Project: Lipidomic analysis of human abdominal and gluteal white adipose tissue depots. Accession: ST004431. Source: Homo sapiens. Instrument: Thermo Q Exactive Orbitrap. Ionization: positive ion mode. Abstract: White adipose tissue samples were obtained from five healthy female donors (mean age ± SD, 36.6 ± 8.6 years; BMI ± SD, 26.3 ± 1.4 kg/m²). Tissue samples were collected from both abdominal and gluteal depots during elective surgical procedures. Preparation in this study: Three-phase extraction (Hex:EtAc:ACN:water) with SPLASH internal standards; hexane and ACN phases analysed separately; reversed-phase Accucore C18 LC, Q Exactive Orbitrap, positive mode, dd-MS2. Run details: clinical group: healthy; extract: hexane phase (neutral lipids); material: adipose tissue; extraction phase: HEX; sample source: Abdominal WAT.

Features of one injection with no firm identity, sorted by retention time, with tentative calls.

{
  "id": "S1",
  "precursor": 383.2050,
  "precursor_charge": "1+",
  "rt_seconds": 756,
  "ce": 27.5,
  "ms2": [[57.071,1],[65.939,2],[71.086,1,"C5H11+"],[81.071,1],[95.086,1,"C7H11+"],[96.963,1],[155.143,1],[207.063,1,"C9H12NaO4+"],[253.069,1,"C10H14NaO6+"],[267.121,6,"C12H20NaO5+"],[271.079,1],[281.137,5,"C13H22NaO5+"],[327.142,17,"C14H24NaO7+ (loss of C4H8)"],[383.205,100,"precursor"]]
}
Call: Likely Tributyl citrate, CCCCOC(=O)CC(O)(CC(=O)OCCCC)C(=O)OCCCC (C18H32O7, [M+Na]+). Likely class: Carboxylic acids and derivatives.
Structure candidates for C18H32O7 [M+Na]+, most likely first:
0.89 Tributyl citrate, CCCCOC(=O)CC(O)(CC(=O)OCCCC)C(=O)OCCCC
0.06 tris(2-methylpropyl) 2-hydroxypropane-1,2,3-tricarboxylate, CC(C)COC(=O)CC(O)(CC(=O)OCC(C)C)C(=O)OCC(C)C
0.05 none of these

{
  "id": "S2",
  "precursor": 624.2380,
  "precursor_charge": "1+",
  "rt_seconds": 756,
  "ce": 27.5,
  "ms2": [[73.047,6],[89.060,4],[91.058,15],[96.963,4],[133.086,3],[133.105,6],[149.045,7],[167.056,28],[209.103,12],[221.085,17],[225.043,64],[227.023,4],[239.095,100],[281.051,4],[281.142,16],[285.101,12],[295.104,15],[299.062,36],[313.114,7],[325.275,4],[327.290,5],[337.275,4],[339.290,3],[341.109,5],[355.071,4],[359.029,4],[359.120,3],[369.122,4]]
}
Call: Reads as siloxane background ion.

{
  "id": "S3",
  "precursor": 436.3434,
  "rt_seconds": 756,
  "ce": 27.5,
  "ms2": [[57.071,22,"C4H9+"],[71.086,33,"C5H11+"],[74.097,4],[80.949,4],[85.102,4],[88.979,4],[89.060,9],[96.922,17],[96.963,23],[113.133,4],[116.056,3],[123.117,3],[133.086,5],[149.024,100,"C8H5O3+"],[149.117,5,"C7H17O3+"],[164.921,36],[167.034,30,"C8H7O4+"],[191.071,20,"C11H11O3+"],[195.123,5],[209.081,27,"C11H13O4+"],[224.876,5],[229.189,5],[232.897,5],[232.908,34],[271.932,4],[300.896,5],[400.837,4],[422.857,4]]
}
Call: Tentatively Diisononyl phthalate, CC(C)CCCCCCOC(=O)c1ccccc1C(=O)OCCCCCCC(C)C or a related isomer (C26H42O4, [M+NH4]+). Likely class: Benzene and substituted derivatives.
Structure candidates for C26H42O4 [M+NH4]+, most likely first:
0.26 Diisononyl phthalate, CC(C)CCCCCCOC(=O)c1ccccc1C(=O)OCCCCCCC(C)C
0.03 3-O-pentadecyl 1-O-propyl benzene-1,3-dicarboxylate, CCCCCCCCCCCCCCCOC(=O)c1cccc(C(=O)OCCC)c1
0.03 Dinonyl phthalate, CCCCCCCCCOC(=O)c1ccccc1C(=O)OCCCCCCCCC
0.03 Octyl decyl phthalate, CCCCCCCCCCOC(=O)c1ccccc1C(=O)OCCCCCCCC
0.65 none of these

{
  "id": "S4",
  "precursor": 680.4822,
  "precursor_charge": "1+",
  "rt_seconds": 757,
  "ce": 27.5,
  "ms2": [[55.030,4],[57.071,4,"C4H9+"],[66.067,8],[66.069,10],[67.055,4],[81.071,3],[83.086,5,"C6H11+"],[85.102,3],[89.060,3],[90.977,3],[95.086,5,"C7H11+"],[96.963,9],[109.102,4],[133.086,4],[367.737,2],[382.305,3],[383.306,3],[383.769,2],[439.205,14,"C26H32O4P+"],[495.230,2],[495.267,100,"C30H40O4P+"],[495.304,3],[512.247,9],[551.330,75,"C34H48O4P+"],[555.326,11],[607.392,27,"C38H56O4P+ (loss of C4H11N)"],[611.388,11],[667.450,3]]
}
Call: Tentatively Tris(2,4-di-tert-butylphenyl)phosphate, CC(C)(C)c1ccc(OP(=O)(Oc2ccc(C(C)(C)C)cc2C(C)(C)C)Oc2ccc(C(C)(C)C)cc2C(C)(C)C)c(C(C)(C)C)c1 or a related isomer (C42H63O4P, [M+NH4]+). Likely class: Organic phosphoric acids and derivatives.
Structure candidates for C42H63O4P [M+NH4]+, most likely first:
0.30 Tris(2,4-di-tert-butylphenyl)phosphate, CC(C)(C)c1ccc(OP(=O)(Oc2ccc(C(C)(C)C)cc2C(C)(C)C)Oc2ccc(C(C)(C)C)cc2C(C)(C)C)c(C(C)(C)C)c1
0.70 none of these

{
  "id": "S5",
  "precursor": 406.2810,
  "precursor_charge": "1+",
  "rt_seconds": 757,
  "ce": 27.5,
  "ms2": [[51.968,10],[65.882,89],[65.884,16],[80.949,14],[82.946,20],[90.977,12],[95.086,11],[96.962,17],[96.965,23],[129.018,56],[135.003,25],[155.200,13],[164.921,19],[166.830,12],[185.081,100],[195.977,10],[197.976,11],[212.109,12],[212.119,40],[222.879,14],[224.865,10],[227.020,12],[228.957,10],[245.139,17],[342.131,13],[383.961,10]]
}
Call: Composition C20H40NO7+; not identified further. A better scan would help confirm this. Some main peaks are unassigned, so the spectrum may be mixed.

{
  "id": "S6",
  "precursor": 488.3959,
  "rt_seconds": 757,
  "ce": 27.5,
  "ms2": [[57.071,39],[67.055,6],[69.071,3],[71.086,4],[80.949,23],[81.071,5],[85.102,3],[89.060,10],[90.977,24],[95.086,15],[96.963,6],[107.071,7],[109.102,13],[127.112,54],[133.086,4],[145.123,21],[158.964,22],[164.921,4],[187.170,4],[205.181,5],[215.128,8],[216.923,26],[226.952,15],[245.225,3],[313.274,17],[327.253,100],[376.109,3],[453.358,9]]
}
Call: Composition C27H54NO6+; not identified further.

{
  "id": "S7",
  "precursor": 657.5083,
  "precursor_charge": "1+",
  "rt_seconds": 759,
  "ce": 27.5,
  "ms2": [[67.055,6,"C5H7+"],[69.071,5,"C5H9+"],[71.050,7,"C4H7O+"],[71.086,5,"C5H11+"],[73.056,4],[81.071,7,"C6H9+"],[83.086,5,"C6H11+"],[95.086,10,"C7H11+"],[96.962,6],[96.966,6],[97.102,4,"C7H13+"],[109.102,5,"C8H13+"],[121.102,5],[123.117,4],[135.117,5],[353.269,9,"C19H38NaO4+"],[355.285,7],[375.251,6],[381.302,8,"C23H41O4+"],[385.179,5],[403.283,7,"C23H40NaO4+"],[407.317,8,"C25H43O4+"],[409.332,7],[429.299,7,"C25H42NaO4+"],[547.473,19],[569.456,10,"C35H62NaO4+ (loss of C4H8O2)"],[597.488,5,"C37H66NaO4+ (loss of C2H4O2)"],[657.508,100,"precursor"]]
}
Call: Best ion formula, uncertain: C39H70NaO6+.

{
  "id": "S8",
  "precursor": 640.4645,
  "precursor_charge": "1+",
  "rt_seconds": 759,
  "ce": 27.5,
  "ms2": [[57.071,8,"C4H9+"],[69.071,7,"C5H9+"],[71.086,4,"C5H11+"],[81.071,5,"C6H9+"],[83.086,15,"C6H11+"],[89.060,57,"C4H9O2+"],[93.071,6,"C7H9+"],[95.086,10,"C7H11+"],[96.963,5],[97.102,9,"C7H13+"],[107.071,6,"C4H11O3+"],[107.086,17,"C8H11+"],[109.102,10,"C8H13+"],[121.102,23],[123.117,4],[133.086,57,"C6H13O3+"],[135.117,100],[149.118,7,"C7H17O3+"],[149.133,12,"C11H17+"],[177.112,15,"C8H17O4+"],[191.180,21,"C14H23+"],[195.123,7,"C8H19O5+"],[232.908,5],[239.149,10,"C10H23O6+"],[283.176,6,"C12H27O7+"],[283.263,8],[339.289,5],[605.551,5]]
}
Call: Best ion formula, uncertain: C32H66NO11+. The call may need more than this one scan.

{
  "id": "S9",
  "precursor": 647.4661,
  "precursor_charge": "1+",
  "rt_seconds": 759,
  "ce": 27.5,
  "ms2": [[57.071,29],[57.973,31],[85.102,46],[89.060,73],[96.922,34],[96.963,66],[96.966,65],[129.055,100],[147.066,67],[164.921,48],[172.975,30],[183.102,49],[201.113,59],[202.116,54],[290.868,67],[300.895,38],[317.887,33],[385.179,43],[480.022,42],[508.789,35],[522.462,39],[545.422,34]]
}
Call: Best ion formula, uncertain: C37H68KO6+. This ion alone may not settle the call. Some main peaks are unassigned, so the spectrum may be mixed.

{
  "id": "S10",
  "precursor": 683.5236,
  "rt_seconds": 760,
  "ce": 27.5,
  "ms2": [[67.055,8,"C5H7+"],[69.071,4,"C5H9+"],[71.050,9,"C4H7O+"],[71.086,3,"C5H11+"],[75.947,4],[81.071,13,"C6H9+"],[83.086,5,"C6H11+"],[89.060,5],[93.070,3,"C7H9+"],[95.086,12,"C7H11+"],[96.963,4],[96.966,3],[97.102,3,"C7H13+"],[107.086,3,"C8H11+"],[109.102,7,"C8H13+"],[121.101,5],[123.117,4],[135.117,12],[149.133,3,"C11H17+"],[381.301,16],[403.282,14],[407.316,14],[429.298,12],[489.395,6],[573.489,14],[595.471,14,"C37H64NaO4+ (loss of C4H8O2)"],[615.499,4],[683.523,100,"precursor"]]
}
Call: C41H72NaO6+; most likely C41H72O6 as [M+Na]+. No structure assigned. Likely class: Glycerolipids.

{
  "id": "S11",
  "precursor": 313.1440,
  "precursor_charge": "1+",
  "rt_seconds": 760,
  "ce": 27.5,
  "ms2": [[57.071,14,"C4H9+"],[59.050,5,"C3H7O+"],[65.931,2],[65.933,6],[67.055,2],[69.071,3],[71.086,9,"C5H11+"],[81.071,6,"C6H9+"],[83.086,5,"C6H11+"],[85.102,7,"C6H13+"],[90.977,2],[91.055,100,"C7H7+"],[95.086,10,"C7H11+"],[96.964,3],[97.102,5,"C7H13+"],[109.102,5,"C8H13+"],[121.102,2],[123.117,3],[149.024,30,"C8H5O3+"],[191.070,4],[209.081,6,"C11H13O4+"],[217.196,3]]
}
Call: Likely Benzyl butyl phthalate, CCCCOC(=O)c1ccccc1C(=O)OCc1ccccc1 or a close isomer (C19H20O4, [M+H]+). Likely class: Benzene and substituted derivatives. The spectrum may be mixed.
Structure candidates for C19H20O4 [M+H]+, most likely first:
0.88 Benzyl butyl phthalate, CCCCOC(=O)c1ccccc1C(=O)OCc1ccccc1
0.12 none of these

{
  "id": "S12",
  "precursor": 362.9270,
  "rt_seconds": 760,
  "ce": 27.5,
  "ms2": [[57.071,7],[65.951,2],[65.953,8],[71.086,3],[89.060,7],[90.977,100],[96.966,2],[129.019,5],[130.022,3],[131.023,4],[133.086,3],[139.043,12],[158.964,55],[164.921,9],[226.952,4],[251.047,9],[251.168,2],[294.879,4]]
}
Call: Reads as salt cluster ion (C5H5O10Na6+).

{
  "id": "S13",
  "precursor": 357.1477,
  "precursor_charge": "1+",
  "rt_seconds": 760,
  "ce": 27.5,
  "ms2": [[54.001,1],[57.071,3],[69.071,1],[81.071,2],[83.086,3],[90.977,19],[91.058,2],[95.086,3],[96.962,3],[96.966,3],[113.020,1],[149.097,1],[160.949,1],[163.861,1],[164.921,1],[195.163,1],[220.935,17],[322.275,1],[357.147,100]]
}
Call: Small ions: 149.097 C10H13O+, 95.086 C7H11+, 83.086 C6H11+, 81.071 C6H9+, 69.071 C5H9+, 57.071 C4H9+.

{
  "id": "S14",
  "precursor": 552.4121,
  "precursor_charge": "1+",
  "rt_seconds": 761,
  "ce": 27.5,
  "ms2": [[57.071,11,"C4H9+"],[69.071,9,"C5H9+"],[71.086,7,"C5H11+"],[83.086,18,"C6H11+"],[85.102,6,"C6H13+"],[89.060,55,"C4H9O2+"],[93.070,6,"C7H9+"],[95.086,15,"C7H11+"],[96.962,10],[96.966,7],[97.102,5,"C7H13+"],[107.086,16,"C8H11+"],[109.102,9,"C8H13+"],[121.102,24],[123.117,5],[133.086,49,"C6H13O3+"],[135.117,100],[149.117,10,"C7H17O3+"],[149.133,13,"C11H17+"],[151.097,6,"C6H15O4+"],[177.112,16,"C8H17O4+"],[191.180,26,"C14H23+"],[195.123,13,"C8H19O5+"],[209.190,5,"C14H25O+"],[239.149,15],[283.176,9,"C12H27O7+"],[384.145,5],[440.208,8]]
}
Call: Best ion formula, uncertain: C28H58NO9+.

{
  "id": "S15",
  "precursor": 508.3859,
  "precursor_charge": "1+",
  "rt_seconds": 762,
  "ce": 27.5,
  "ms2": [[57.071,7,"C4H9+"],[66.034,4],[66.035,15],[69.071,9,"C5H9+"],[82.946,4],[83.086,14,"C6H11+"],[89.060,42,"C4H9O2+"],[93.070,7,"C7H9+"],[95.086,17,"C7H11+"],[96.965,5],[107.071,5,"C4H11O3+"],[107.086,23,"C8H11+"],[109.102,13,"C8H13+"],[121.102,23],[123.117,4],[133.086,47,"C6H13O3+"],[135.117,100],[149.118,14,"C7H17O3+"],[149.133,16,"C11H17+"],[151.097,11,"C6H15O4+"],[153.128,7,"C10H17O+"],[177.112,9,"C8H17O4+"],[191.180,23,"C14H23+"],[195.123,20,"C8H19O5+"],[209.191,7,"C14H25O+"],[239.149,15],[283.176,18,"C12H27O7+"],[372.166,12]]
}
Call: C26H54NO8+; most likely C26H50O8 as [M+NH4]+. No structure assigned.
